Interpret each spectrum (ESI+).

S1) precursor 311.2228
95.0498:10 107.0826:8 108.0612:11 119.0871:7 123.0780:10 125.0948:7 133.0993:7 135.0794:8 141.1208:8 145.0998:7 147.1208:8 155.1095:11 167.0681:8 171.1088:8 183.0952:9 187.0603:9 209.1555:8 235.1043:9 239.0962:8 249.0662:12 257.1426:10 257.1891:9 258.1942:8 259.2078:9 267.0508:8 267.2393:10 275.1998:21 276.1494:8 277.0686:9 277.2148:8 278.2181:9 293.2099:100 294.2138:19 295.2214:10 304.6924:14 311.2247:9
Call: Mass differences fit H2O to 293.2099, 2 H2O to 275.1998. Fragment formulas: 293.2099 C18H29O3+, 275.1998 C18H27O2+, 95.0498 C6H7O+. Tentative composition C18H31O4+. It comes off at 5.7 min.

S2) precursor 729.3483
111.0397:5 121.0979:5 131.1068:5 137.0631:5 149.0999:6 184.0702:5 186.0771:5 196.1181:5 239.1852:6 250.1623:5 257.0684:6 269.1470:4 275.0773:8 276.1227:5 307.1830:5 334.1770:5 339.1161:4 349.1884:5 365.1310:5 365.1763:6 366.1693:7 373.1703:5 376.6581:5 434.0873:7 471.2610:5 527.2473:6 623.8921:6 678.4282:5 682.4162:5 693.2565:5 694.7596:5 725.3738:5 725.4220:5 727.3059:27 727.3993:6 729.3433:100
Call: Tentative composition C34H58KO14+. This ion alone may not settle the call. It comes off at 5.5 min.

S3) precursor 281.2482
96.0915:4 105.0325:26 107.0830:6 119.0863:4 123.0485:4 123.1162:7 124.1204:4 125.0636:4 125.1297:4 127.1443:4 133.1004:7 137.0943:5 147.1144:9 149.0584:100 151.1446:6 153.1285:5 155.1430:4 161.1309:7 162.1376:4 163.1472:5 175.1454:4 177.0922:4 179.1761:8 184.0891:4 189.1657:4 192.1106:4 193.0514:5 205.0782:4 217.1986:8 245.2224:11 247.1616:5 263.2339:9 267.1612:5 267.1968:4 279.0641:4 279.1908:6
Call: Main product ions: 263.2339 C18H31O+, 245.2224 C18H29+, 147.1144 C11H15+, 137.0943 C9H13O+, 133.1004 C10H13+, 123.1162 C9H15+. Tentative composition C18H33O2+. It comes off at 5.5 min.

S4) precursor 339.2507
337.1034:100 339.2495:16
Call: Tentative composition C18H36NaO4+. Much of the strong signal is not assigned to this ion. It comes off at 5.5 min.

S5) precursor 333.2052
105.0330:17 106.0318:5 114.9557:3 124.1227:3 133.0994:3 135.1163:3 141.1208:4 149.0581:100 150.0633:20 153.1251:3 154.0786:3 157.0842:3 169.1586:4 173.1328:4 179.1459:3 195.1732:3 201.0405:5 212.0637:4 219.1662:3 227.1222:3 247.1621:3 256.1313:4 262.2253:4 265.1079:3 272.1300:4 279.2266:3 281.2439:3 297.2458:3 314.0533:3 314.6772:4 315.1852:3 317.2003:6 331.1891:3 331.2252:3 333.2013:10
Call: Tentative composition C20H29O4+. This scan alone may not settle the call. It comes off at 5.6 min.

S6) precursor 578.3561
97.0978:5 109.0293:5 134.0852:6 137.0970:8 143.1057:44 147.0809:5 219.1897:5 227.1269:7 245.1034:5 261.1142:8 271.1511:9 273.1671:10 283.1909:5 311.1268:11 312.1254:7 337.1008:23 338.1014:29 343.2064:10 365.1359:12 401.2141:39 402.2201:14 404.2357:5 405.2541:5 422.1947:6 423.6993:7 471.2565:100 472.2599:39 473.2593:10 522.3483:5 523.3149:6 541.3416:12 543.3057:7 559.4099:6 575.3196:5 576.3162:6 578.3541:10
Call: Tentative composition C28H52NO11+. This scan alone may not settle the call. It comes off at 5.5 min.

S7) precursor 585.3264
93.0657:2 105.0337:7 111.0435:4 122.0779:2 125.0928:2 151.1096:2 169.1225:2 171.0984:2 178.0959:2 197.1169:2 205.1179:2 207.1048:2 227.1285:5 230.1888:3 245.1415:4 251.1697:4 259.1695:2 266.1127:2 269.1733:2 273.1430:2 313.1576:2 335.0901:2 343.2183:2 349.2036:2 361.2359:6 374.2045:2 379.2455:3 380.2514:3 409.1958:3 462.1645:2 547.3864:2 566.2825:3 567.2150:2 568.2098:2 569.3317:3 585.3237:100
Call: Tentative composition C28H50NaO11+. This ion alone may not settle the call. It comes off at 5.7 min.

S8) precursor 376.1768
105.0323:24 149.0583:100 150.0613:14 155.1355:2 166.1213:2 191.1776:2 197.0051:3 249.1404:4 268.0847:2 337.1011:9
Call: Fragment formulas: 149.0583 C9H9O2+, 105.0323 C7H5O+. [M+NH4]+ of C20H22O6, probably Triethylene glycol dibenzoate, O=C(OCCOCCOCCOC(=O)c1ccccc1)c1ccccc1. It comes off at 5.4 min.
Structure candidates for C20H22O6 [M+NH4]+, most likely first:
- 85% Triethylene glycol dibenzoate, O=C(OCCOCCOCCOC(=O)c1ccccc1)c1ccccc1
- 15% other

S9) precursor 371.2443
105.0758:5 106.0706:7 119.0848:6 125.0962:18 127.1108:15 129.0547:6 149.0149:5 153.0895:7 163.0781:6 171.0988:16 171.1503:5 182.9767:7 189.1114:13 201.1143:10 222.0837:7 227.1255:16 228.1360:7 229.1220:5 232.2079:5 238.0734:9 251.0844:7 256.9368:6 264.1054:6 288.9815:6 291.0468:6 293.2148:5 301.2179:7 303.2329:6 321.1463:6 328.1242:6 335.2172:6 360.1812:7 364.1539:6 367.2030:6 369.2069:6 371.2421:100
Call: Tentative composition C20H35O6+. This scan alone may not settle the call. It comes off at 5.5 min.

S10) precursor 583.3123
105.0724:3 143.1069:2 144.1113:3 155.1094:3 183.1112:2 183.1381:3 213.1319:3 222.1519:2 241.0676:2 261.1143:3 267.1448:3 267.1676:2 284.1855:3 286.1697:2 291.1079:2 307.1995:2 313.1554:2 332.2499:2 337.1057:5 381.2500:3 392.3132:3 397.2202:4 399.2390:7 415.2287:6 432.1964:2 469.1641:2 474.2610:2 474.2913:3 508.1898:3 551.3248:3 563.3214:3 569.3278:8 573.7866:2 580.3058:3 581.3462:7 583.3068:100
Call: Tentative composition C28H48NaO11+. This ion alone may not settle the call. It comes off at 5.5 min.

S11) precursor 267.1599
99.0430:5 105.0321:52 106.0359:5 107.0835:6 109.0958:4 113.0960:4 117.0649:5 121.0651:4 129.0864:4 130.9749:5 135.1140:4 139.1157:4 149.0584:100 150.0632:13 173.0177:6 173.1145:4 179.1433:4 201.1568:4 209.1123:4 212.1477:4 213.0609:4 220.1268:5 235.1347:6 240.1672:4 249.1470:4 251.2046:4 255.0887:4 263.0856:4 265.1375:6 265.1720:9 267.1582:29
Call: Main product ions: 249.1470 C15H21O3+, 173.1145 C9H17O3+, 149.0584 C9H9O2+, 107.0835 C8H11+, 105.0321 C7H5O+, 99.0430 C5H7O2+. Tentatively 2-(2-butoxyethoxy)ethyl benzoate, CCCCOCCOCCOC(=O)c1ccccc1 (C15H22O4, [M+H]+). It comes off at 5.5 min.
Structure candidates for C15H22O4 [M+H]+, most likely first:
- 69% 2-(2-butoxyethoxy)ethyl benzoate, CCCCOCCOCCOC(=O)c1ccccc1
- 31% other

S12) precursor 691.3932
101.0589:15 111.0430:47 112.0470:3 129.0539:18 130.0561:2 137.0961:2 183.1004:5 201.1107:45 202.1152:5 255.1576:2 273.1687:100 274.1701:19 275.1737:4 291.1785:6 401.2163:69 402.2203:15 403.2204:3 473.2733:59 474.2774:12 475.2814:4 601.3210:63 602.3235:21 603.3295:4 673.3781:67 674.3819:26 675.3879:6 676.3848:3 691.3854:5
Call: Mass differences fit H2O to 673.3781. Peaks explained: 673.3781 C34H57O13+, 401.2163 C20H33O8+, 273.1687 C14H25O5+. Ion C34H59O14+, likely [M+H]+ of C34H58O14; structure open. It comes off at 5.5 min.

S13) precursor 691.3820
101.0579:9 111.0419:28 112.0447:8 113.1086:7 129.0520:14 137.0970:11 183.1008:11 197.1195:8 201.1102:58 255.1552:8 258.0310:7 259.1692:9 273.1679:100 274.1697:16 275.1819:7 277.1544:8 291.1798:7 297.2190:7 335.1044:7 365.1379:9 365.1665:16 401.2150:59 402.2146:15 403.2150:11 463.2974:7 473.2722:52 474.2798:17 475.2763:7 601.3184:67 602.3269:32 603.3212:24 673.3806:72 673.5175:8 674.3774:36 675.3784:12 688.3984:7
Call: Tentative composition C34H59O14+. This scan alone may not settle the call. It comes off at 5.5 min.

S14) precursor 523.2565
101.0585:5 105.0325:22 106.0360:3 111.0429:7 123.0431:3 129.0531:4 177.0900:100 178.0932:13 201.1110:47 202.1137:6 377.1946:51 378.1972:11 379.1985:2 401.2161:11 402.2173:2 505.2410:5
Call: Mass differences fit C6H10O4 to 377.1946. Assigned ions: 377.1946 C21H29O6+, 177.0900 C11H13O2+. Tentative composition C27H39O10+. It comes off at 5.7 min.

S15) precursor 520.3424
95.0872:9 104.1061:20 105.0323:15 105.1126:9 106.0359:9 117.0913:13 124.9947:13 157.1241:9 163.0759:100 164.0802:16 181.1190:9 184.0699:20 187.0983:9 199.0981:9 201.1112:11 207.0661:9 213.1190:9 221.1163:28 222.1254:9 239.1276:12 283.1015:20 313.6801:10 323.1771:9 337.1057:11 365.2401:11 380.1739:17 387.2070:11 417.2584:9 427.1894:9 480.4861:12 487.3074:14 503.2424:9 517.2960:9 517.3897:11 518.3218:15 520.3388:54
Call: A weak lead: LPC 18:2, C26H50NO7P, [M+H]+. This scan alone may not settle the call. It comes off at 5.7 min.

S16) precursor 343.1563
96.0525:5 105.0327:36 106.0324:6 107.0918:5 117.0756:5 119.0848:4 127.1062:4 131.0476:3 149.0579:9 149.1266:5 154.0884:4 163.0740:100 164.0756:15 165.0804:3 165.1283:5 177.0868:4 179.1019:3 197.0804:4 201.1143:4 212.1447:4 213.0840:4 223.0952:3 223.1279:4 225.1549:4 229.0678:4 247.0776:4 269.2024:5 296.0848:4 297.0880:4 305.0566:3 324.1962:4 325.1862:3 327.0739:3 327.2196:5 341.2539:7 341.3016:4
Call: [M+H]+ of C20H22O5; probably Di(propylene glycol) dibenzoate, CC(COCC(C)OC(=O)c1ccccc1)OC(=O)c1ccccc1 or a near isomer. It comes off at 5.4 min.
Structure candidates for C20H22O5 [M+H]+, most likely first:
- 28% Di(propylene glycol) dibenzoate, CC(COCC(C)OC(=O)c1ccccc1)OC(=O)c1ccccc1
- 11% 2-(2-benzoyloxypropoxy)propyl benzoate, CC(COC(=O)c1ccccc1)OCC(C)OC(=O)c1ccccc1
- 10% 3-(3-benzoyloxypropoxy)propyl benzoate, O=C(OCCCOCCCOC(=O)c1ccccc1)c1ccccc1
- 9% 2-(1-benzoyloxypropan-2-yloxy)propyl benzoate, CC(COC(=O)c1ccccc1)OC(C)COC(=O)c1ccccc1
- 42% other

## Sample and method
Species: Homo sapiens
Acquired on: maXis
Sample: material: skin swab
Title: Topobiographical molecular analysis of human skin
